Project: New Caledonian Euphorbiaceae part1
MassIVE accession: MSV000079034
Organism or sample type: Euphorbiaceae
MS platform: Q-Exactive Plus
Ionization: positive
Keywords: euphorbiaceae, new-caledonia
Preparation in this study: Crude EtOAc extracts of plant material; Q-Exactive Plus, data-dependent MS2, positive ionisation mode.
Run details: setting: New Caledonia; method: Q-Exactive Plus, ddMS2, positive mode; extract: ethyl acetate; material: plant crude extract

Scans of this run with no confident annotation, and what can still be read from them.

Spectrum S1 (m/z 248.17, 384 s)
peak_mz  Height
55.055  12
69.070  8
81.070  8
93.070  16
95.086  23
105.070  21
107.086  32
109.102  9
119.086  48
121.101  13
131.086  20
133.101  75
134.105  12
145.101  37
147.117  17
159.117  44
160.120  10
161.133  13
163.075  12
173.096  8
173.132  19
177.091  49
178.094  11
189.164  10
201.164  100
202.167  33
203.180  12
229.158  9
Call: Low-mass fragments fit 69.070 C5H9+, 55.055 C4H7+.

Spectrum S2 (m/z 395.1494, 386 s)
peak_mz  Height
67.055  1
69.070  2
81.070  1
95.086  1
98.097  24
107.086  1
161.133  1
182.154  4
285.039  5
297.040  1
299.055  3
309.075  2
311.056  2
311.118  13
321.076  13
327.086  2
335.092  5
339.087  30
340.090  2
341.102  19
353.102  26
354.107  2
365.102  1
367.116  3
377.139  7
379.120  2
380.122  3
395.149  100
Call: Low-mass fragments fit 98.097 C6H12N+, 69.070 C5H9+.

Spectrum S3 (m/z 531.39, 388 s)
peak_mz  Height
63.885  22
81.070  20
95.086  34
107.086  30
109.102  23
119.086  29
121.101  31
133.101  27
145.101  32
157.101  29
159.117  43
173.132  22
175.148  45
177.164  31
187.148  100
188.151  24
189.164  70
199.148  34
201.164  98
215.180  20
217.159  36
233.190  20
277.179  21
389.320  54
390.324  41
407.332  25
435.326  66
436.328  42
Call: Low-mass fragments fit 173.132 C13H17+, 159.117 C12H15+, 157.101 C12H13+, 119.086 C9H11+, 109.102 C8H13+, 107.086 C8H11+, 95.086 C7H11+, 81.070 C6H9+.

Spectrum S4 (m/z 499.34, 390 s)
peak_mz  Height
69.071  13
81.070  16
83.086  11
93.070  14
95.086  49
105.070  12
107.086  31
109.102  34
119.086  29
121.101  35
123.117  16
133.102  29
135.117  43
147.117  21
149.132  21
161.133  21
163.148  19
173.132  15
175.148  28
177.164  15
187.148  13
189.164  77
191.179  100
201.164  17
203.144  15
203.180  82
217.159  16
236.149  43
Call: Low-mass fragments fit 173.132 C13H17+, 163.148 C12H19+, 161.133 C12H17+, 149.132 C11H17+, 123.117 C9H15+, 119.086 C9H11+, 109.102 C8H13+, 107.086 C8H11+, 105.070 C8H9+, 95.086 C7H11+, 93.070 C7H9+, 83.086 C6H11+, 81.070 C6H9+, 69.071 C5H9+.

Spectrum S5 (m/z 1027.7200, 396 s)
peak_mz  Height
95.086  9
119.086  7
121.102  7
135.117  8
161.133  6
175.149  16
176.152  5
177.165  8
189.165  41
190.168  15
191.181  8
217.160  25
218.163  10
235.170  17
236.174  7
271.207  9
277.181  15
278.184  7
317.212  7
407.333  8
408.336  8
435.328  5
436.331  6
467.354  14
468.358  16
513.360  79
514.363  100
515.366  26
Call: The ion at 514.363 would be the monomer if this is a proton-bound dimer. Low-mass fragments fit 161.133 C12H17+, 119.086 C9H11+.

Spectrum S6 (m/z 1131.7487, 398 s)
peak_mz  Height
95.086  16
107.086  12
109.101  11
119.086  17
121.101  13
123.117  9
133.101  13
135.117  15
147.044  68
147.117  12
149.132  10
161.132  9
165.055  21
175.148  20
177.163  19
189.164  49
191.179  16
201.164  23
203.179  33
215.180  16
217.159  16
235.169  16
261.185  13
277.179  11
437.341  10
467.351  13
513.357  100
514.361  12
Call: Low-mass fragments fit 161.132 C12H17+, 149.132 C11H17+, 123.117 C9H15+, 119.086 C9H11+, 109.101 C8H13+, 107.086 C8H11+, 95.086 C7H11+.

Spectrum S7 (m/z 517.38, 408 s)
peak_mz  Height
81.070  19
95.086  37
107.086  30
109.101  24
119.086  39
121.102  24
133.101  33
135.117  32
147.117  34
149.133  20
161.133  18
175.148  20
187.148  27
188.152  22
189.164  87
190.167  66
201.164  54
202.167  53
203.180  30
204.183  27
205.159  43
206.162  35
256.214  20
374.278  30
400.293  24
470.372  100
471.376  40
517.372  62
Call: Likely formula C32H50O5 ([M+H]+, ion C32H51O5+). Likely class: Prenol lipids. The selected precursor is its M+2 isotope peak.

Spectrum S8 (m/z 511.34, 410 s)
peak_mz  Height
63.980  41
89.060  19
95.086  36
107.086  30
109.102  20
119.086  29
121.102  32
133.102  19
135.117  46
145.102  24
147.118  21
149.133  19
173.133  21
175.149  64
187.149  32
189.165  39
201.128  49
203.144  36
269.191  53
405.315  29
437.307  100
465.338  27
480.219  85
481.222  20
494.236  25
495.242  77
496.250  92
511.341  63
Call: Low-mass fragments fit 173.133 C13H17+, 149.133 C11H17+, 119.086 C9H11+, 109.102 C8H13+, 107.086 C8H11+, 95.086 C7H11+, 89.060 C4H9O2+.
